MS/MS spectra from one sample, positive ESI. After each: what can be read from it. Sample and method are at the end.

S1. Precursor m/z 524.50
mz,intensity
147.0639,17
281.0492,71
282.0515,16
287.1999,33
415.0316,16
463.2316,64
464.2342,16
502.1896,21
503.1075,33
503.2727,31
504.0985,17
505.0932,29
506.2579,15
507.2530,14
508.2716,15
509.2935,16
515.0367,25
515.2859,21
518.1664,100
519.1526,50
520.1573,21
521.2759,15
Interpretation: Likely siloxane background ion. This scan alone may not settle the call. Eluted at 15.4 min.

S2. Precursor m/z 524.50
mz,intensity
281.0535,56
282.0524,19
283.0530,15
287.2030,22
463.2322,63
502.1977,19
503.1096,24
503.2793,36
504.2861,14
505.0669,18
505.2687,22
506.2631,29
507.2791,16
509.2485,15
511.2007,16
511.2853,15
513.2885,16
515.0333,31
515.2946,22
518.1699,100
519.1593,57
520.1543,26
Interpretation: Likely siloxane background ion. This scan alone may not settle the call. Eluted at 15.4 min.

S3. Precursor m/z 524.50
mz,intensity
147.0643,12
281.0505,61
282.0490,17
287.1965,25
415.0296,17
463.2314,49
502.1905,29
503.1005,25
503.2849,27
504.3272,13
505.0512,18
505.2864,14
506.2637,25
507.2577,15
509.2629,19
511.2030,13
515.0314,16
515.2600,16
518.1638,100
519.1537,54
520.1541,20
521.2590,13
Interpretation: Likely siloxane background ion. This scan alone may not settle the call. Eluted at 15.4 min.

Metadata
Organism: Homo sapiens
Acquired on: TripleTOF 5600+
Clinical group: NASH with hepatocellular carcinoma
Method: SWATH positive mode
Material: serum
Title: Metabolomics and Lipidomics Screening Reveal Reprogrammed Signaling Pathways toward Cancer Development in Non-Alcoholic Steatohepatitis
